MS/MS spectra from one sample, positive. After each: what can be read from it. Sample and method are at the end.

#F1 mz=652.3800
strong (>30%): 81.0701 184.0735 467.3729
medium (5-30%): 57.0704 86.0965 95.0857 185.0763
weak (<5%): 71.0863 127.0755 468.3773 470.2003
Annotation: Tentatively the lipid PS 25:1;O (C31H58NO11P, [M+H]+). tR 7.5 min.
Peaks:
- 57.0704 C4H9+
- 71.0863 C5H11+
- 81.0701 C6H9+
- 86.0965 C5H12N+
- 95.0857 C7H11+
- 184.0735 C5H15NO4P+
- 467.3729 C28H51O5+

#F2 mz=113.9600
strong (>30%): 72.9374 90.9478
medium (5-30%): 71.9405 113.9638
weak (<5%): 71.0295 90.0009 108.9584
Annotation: Reads as inorganic or metal-containing ion. tR 7.3 min.

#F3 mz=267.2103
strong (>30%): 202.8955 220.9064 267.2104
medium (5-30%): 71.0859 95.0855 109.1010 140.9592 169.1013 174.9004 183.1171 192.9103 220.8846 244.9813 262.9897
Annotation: Ion formula C20H27+; adduct and structure open. A better scan would help confirm this. Much of the strong signal is not assigned to this ion. tR 7.5 min.

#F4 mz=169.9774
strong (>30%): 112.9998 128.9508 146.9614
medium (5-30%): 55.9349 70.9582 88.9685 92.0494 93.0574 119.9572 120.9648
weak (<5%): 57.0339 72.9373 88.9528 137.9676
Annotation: Reads as inorganic or metal-containing ion. tR 7.4 min.

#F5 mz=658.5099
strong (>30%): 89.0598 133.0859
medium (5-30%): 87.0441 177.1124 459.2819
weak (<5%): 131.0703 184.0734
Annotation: Ion C33H72NO11+, likely [M+NH4]+ of C33H68O11; structure open. Likely class: Organooxygen compounds. tR 7.3 min.
Possible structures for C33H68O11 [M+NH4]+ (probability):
- C13-Alcohol-10-ethoxylate, CCCCCCCCCCCCCOCCOCCOCCOCCOCCOCCOCCOCCOCCOCCO, p=0.23
- CCCCCCCCCCCC(C)OCCOCCOCCOCCOCCOCCOCCOCCOCCOCCO, p=0.20
- CC(C)CCCCCCCCCCOCCOCCOCCOCCOCCOCCOCCOCCOCCOCCO, p=0.05
- other, p=0.52
Peaks:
- 87.0441 C4H7O2+
- 89.0598 C4H9O2+
- 133.0859 C6H13O3+
- 177.1124 C8H17O4+
- 459.2819 C20H43O11+

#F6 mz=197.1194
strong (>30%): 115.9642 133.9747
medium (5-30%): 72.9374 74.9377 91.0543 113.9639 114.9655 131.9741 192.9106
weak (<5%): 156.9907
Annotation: Reads as inorganic or metal-containing ion. tR 7.5 min.

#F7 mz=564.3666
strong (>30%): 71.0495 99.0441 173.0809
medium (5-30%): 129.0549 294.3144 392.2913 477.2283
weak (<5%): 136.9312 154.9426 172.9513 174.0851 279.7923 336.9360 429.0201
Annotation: Tentative composition C28H55NO8P+. tR 7.4 min.
Peaks:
- 71.0495 C4H7O+
- 99.0441 C5H7O2+
- 129.0549 C6H9O3+
- 173.0809 C8H13O4+
- 294.3144 C20H40N+
- 392.2913 C20H43NO4P+

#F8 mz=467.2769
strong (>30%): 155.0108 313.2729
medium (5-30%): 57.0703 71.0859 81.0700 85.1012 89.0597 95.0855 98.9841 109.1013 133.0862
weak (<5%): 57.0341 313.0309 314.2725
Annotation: Tentative composition C22H44O8P+. tR 7.4 min.
Peaks:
- 57.0341 C3H5O+
- 57.0703 C4H9+
- 71.0859 C5H11+
- 81.0700 C6H9+
- 85.1012 C6H13+
- 89.0597 C4H9O2+
- 95.0855 C7H11+
- 98.9841 H4O4P+
- 109.1013 C8H13+
- 133.0862 C6H13O3+
- 155.0108 C3H8O5P+
- 313.2729 C19H37O3+

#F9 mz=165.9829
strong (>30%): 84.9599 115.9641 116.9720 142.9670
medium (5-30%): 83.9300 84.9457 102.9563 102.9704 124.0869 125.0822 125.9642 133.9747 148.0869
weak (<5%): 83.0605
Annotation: Reads as inorganic or metal-containing ion. tR 7.4 min.

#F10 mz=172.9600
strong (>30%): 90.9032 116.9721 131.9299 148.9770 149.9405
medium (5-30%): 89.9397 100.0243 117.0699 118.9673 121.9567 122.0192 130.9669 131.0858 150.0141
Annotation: Reads as inorganic or metal-containing ion. tR 7.3 min.

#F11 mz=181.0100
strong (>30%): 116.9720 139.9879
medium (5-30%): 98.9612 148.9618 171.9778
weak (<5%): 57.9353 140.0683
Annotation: Reads as inorganic or metal-containing ion. tR 7.5 min.

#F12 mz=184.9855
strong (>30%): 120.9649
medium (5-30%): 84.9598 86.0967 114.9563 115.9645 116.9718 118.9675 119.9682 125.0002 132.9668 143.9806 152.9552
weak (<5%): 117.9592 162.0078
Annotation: Reads as inorganic or metal-containing ion. tR 7.4 min.

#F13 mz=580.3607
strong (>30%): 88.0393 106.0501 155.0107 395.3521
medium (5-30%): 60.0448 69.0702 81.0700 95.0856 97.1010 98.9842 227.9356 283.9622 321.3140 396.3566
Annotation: Tentatively the lipid LPS 22:1 (C28H54NO9P, [M+H]+). tR 7.5 min.
Peaks:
- 60.0448 C2H6NO+
- 69.0702 C5H9+
- 81.0700 C6H9+
- 88.0393 C3H6NO2+
- 95.0856 C7H11+
- 97.1010 C7H13+
- 98.9842 H4O4P+
- 106.0501 C3H8NO3+
- 155.0107 C3H8O5P+
- 321.3140 C22H41O+
- 395.3521 C25H47O3+

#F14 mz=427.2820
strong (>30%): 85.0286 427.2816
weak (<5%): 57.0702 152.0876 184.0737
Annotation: Tentative composition C25H40NaO4+. A better scan would help confirm this. tR 7.5 min.
Peaks:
- 57.0702 C4H9+
- 85.0286 C4H5O2+
- 184.0737 C9H12O4+•
- 427.2816 precursor

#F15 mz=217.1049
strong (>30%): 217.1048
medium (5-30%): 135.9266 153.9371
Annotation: Reads as inorganic or metal-containing ion. A better scan would help confirm this. tR 7.6 min.

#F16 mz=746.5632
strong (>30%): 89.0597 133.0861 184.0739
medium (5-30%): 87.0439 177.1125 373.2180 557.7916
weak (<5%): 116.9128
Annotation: By mass alone: 133.0861 C6H13O3+, 89.0597 C4H9O2+, 87.0439 C4H7O2+. Commonly read as 133.0861 (polyethylene glycol unit), 89.0597 (polyethylene glycol unit), though other structures fit. tR 7.3 min.

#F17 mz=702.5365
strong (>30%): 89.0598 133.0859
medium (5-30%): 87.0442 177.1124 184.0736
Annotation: Ion C35H76NO12+, likely [M+NH4]+ of C35H72O12; structure open. Likely class: Organooxygen compounds. tR 7.3 min.
Possible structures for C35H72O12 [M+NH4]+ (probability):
- CCCCCCCCCCCCCOCCOCCOCCOCCOCCOCCOCCOCCOCCOCCOCCO, p=0.46
- CC(C)CCCCCCCCCCOCCOCCOCCOCCOCCOCCOCCOCCOCCOCCOCCO, p=0.04
- other, p=0.50
Peaks:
- 87.0442 C4H7O2+
- 89.0598 C4H9O2+
- 133.0859 C6H13O3+
- 177.1124 C8H17O4+

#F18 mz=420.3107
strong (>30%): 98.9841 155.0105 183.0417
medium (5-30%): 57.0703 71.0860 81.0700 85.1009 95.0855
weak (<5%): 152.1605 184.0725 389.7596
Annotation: Ion formula C25H42NO4+; adduct and structure open. A better scan would help confirm this. Much of the strong signal is not assigned to this ion. tR 7.3 min.

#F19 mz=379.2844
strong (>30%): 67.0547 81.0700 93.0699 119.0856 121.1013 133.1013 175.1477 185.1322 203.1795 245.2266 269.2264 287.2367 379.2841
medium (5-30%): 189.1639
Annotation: Ion C23H39O4+, likely [M+H]+ of C23H38O4; structure open. Likely class: Glycerolipids. tR 7.3 min.
Peaks:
- 67.0547 C5H7+
- 81.0700 C6H9+
- 93.0699 C7H9+
- 119.0856 C9H11+
- 121.1013 C9H13+
- 133.1013 C10H13+
- 175.1477 C13H19+
- 185.1322 C14H17+
- 189.1639 C14H21+
- 203.1795 C15H23+
- 245.2266 C18H29+
- 269.2264 C20H29+
- 287.2367 C20H31O+
- 379.2841 precursor

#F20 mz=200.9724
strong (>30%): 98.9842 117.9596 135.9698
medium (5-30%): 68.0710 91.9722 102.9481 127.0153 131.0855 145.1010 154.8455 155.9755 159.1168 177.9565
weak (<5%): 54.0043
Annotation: Reads as inorganic or metal-containing ion. tR 7.3 min.

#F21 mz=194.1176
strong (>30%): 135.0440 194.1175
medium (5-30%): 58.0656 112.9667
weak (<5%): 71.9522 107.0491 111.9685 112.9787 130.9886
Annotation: Ion C11H16NO2+, likely [M]+ of C11H16NO2; structure open. tR 7.3 min.
Possible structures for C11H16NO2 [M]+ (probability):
- (4-carboxyphenyl)methyl-trimethylazanium, C[N+](C)(C)Cc1ccc(C(=O)O)cc1, p=0.48
- (3-carboxyphenyl)methyl-trimethylazanium, C[N+](C)(C)Cc1cccc(C(=O)O)c1, p=0.03
- other, p=0.49
Peaks:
- 58.0656 C3H8N+
- 107.0491 C7H7O+
- 135.0440 C8H7O2+
- 194.1175 precursor

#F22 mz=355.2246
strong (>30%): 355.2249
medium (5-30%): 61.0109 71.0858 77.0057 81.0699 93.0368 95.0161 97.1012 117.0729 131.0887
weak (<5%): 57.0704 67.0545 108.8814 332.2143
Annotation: Tentative composition C21H32NaO3+. This ion alone may not settle the call. tR 7.5 min.

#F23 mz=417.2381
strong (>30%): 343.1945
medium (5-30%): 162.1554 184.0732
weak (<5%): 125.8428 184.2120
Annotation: Tentative composition C23H33N2O5+. Much of the strong signal is not assigned to this ion. tR 7.4 min.

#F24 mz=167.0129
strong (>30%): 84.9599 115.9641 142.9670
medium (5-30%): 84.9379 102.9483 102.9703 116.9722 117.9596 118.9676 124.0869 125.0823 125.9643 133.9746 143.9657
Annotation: Reads as inorganic or metal-containing ion. tR 7.4 min.

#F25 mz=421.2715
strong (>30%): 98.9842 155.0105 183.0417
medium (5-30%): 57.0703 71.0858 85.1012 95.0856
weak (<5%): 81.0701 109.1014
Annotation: Tentative composition C21H42O6P+. tR 7.3 min.
Peaks:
- 57.0703 C4H9+
- 71.0858 C5H11+
- 85.1012 C6H13+
- 95.0856 C7H11+
- 98.9842 H4O4P+
- 109.1014 C8H13+
- 155.0105 C3H8O5P+
- 183.0417 C5H12O5P+

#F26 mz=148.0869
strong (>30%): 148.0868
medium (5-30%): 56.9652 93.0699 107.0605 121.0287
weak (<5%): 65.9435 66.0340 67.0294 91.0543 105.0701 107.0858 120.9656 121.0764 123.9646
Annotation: Tentative composition C8H10N3+. tR 7.3 min.

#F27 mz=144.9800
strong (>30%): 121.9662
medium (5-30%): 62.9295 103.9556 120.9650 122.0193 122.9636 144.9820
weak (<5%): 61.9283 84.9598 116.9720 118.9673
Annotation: Reads as inorganic or metal-containing ion. tR 7.4 min.

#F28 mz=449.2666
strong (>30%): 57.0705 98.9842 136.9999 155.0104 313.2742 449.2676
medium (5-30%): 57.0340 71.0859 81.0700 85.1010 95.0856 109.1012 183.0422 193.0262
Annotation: Ranked ion formulas (unconfirmed): C22H42O7P+ (score 0.40, explains 92%). By mass alone: 109.1012 C8H13+, 95.0856 C7H11+, 85.1010 C6H13+, 81.0700 C6H9+, 71.0859 C5H11+, 57.0705 C4H9+, 57.0340 C3H5O+. tR 7.4 min.

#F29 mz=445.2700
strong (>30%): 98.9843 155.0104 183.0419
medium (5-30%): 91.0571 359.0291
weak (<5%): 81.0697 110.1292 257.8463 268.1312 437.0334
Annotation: Ranked ion formulas (unconfirmed): C23H42O6P+ (score 0.19, explains 72%); C21H43NaO6P+ (score 0.15, explains 67%). tR 7.5 min.

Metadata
Source: Mus musculus
Mass spectrometer: Q Exactive
Study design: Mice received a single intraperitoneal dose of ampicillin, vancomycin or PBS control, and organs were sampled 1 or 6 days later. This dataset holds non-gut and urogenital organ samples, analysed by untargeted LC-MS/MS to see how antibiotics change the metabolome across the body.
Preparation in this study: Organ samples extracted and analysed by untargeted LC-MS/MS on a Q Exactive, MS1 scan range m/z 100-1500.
Material: lung
Sex: female
Dataset: ABX 3D Mouse Plates 22-28
MassIVE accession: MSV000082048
